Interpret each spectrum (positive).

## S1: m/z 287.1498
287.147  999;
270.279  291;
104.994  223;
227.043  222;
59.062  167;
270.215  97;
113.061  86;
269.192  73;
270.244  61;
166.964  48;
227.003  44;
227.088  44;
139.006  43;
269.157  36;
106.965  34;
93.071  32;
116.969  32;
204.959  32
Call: Small ions: 113.061 C6H9O2+, 93.071 C7H9+. No formula scored well. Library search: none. RT = 15.2 min

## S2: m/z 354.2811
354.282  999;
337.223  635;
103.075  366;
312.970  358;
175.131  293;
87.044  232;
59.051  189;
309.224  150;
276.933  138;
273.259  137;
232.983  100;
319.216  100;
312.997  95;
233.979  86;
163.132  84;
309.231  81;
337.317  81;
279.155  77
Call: Mass differences fit C2H7N to 309.224. Small ions: 87.044 C4H7O2+. No formula scored well. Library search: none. RT = 15.5 min

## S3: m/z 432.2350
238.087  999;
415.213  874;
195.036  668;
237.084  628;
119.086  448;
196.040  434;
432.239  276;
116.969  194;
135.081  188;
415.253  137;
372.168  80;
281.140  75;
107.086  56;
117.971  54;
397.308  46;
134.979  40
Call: Small ions: 119.086 C9H11+, 107.086 C8H11+. No formula scored well. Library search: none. RT = 16.8 min

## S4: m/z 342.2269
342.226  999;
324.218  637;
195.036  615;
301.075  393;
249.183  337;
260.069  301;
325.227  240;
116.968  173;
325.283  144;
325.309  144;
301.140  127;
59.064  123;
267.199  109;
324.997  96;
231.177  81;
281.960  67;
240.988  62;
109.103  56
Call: Mass differences fit H2O to 324.218. Small ions: 109.103 C8H13+. No formula scored well. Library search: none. RT = 17.2 min

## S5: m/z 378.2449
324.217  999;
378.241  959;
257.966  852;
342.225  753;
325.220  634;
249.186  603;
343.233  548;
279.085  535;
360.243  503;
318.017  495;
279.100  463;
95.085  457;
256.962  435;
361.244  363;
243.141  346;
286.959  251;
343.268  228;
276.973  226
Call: Mass differences fit 2 H2O to 342.225. Small ions: 95.085 C7H11+. No formula scored well. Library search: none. RT = 17.3 min

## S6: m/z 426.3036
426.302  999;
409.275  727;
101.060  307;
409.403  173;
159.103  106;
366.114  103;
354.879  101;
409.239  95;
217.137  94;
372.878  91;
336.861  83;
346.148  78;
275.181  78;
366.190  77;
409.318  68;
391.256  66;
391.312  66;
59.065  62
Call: Best ion formula, uncertain: C24H44NO3S+. RT = 17.3 min.
Peak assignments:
- 426.302 = C24H44NO3S+ precursor
- 409.275 = C24H41O3S+ (loss of NH3)
- 159.103 = C8H15O3+
- 101.060 = C5H9O2+

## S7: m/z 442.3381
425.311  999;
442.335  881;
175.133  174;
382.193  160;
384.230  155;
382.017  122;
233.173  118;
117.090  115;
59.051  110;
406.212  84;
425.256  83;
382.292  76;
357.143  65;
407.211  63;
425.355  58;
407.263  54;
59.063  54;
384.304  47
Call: Mass differences fit NH3 to 425.311. No formula scored well. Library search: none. RT = 17.3 min

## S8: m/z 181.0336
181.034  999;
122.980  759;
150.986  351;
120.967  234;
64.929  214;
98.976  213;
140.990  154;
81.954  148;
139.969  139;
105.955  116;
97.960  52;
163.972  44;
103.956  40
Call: Likely inorganic or metal-containing ion. RT = 17.8 min

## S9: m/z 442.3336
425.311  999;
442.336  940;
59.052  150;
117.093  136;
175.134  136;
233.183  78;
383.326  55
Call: Ranked ion formulas (unconfirmed): C25H48NO3S+, score 0.14. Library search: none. RT = 18.0 min

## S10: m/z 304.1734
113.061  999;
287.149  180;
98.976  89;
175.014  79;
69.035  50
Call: Tentatively C=C(C)C(=O)OCCOCCOCCOC(=O)C(=C)C or a related isomer (C14H22O6, [M+NH4]+). Likely class: Carboxylic acids and derivatives. RT = 18.2 min.
Ranked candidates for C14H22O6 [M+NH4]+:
- C=C(C)C(=O)OCCOCCOCCOC(=O)C(=C)C: 0.47
- none of these: 0.53
Peak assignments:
- 287.149 = C14H23O6+ (loss of NH3)
- 113.061 = C6H9O2+ (loss of C8H17NO4)

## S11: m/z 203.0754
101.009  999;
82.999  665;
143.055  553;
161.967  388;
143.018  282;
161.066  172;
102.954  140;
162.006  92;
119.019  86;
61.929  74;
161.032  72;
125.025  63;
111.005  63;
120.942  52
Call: Mass differences fit C2H2O to 161.066, C2H4O2 to 143.055. No formula scored well. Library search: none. RT = 18.5 min

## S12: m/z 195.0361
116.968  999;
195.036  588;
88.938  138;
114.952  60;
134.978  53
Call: Likely inorganic or metal-containing ion. RT = 19.9 min

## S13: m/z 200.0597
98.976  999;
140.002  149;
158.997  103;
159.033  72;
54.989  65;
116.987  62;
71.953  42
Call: Probably not a sample metabolite as such: calcium adduct ion, CaC7H14NO3+. RT = 19.9 min

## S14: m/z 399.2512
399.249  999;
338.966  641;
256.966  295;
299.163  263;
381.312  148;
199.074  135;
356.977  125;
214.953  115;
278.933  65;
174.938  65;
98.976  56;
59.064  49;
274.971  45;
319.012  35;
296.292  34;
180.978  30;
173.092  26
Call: Best ion formula, uncertain: C18H40O7P+. RT = 20.0 min

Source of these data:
Species: Homo sapiens
Clinical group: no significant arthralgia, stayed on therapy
Time: baseline
Material: serum
Method: positive mode
Treatment: before aromatase inhibitor therapy
Study: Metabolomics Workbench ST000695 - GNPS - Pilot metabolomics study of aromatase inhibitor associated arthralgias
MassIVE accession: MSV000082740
